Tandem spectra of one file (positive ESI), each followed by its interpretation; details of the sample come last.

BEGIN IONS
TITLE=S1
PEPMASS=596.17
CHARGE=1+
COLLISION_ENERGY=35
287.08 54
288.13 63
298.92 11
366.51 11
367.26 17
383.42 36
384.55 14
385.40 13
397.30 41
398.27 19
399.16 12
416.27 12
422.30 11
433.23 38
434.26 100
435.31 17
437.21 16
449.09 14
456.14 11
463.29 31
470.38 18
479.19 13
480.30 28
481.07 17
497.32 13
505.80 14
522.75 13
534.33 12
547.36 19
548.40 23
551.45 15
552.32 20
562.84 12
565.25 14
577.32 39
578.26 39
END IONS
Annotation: Tentative composition C27H31O15+. The selected precursor is its M+1 isotope peak. Observed at 32.5 min.

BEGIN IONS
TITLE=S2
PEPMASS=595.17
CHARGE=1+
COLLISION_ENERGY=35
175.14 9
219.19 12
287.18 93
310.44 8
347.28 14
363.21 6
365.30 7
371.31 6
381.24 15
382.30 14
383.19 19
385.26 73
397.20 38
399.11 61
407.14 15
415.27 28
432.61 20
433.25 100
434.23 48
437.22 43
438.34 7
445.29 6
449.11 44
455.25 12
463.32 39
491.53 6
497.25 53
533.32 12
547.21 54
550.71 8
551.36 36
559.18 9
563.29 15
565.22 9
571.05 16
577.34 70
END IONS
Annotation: Tentative composition C27H31O15+. A better scan would help confirm this. Observed at 32.6 min.

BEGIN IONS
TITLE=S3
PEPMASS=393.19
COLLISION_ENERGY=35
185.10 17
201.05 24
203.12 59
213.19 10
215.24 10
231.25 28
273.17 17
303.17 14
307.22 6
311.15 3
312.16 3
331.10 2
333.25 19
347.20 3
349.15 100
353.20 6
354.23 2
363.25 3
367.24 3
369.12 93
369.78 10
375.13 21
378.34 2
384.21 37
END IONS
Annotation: Tentative composition C21H29O7+. This spectrum alone may not be enough to confirm it. Observed at 33.7 min.

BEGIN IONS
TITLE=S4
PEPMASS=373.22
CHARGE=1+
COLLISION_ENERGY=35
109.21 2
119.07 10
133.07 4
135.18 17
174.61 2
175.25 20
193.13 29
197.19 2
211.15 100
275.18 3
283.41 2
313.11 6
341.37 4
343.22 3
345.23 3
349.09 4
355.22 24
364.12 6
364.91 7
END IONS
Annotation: Tentative composition C19H33O7+. This spectrum alone may not be enough to confirm it. Confidence 0.74. Observed at 33.8 min.
Ranked candidates for C19H32O7 [M+H]+: CC1=C(CCC(C)OC2OC(CO)C(O)C(O)C2O)C(C)(C)CC(=O)C1 0.35 | not listed 0.65

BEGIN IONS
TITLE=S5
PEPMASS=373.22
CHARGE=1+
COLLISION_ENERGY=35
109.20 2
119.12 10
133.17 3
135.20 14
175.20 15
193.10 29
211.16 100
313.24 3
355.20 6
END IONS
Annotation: Tentative composition C19H33O7+. This spectrum alone may not be enough to confirm it. Observed at 33.8 min.

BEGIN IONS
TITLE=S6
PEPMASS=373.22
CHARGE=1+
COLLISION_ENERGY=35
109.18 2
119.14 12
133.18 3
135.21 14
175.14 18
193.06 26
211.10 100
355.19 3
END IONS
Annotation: Tentative composition C19H33O7+. This spectrum alone may not be enough to confirm it. Observed at 33.8 min.

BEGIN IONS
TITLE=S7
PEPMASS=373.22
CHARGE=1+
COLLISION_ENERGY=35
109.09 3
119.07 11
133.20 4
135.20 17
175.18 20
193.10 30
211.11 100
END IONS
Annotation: Tentative composition C19H33O7+. This spectrum alone may not be enough to confirm it. Observed at 33.8 min.

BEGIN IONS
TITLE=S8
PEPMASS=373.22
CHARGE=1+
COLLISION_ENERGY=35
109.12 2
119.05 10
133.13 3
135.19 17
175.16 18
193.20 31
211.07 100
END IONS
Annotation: Tentative composition C19H33O7+. This spectrum alone may not be enough to confirm it. Observed at 33.9 min.

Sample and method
Species named by the depositors: Eucommia ulmoides
Instrument: LTQ-FT (Thermo Fisher Scientific)
Sample: organism: Eucommia ulmoides; isolate: KDRI2022_SE33_EU0001; tissue: leaf
Study: Eucommia ulmoides leaf metabolite analysis
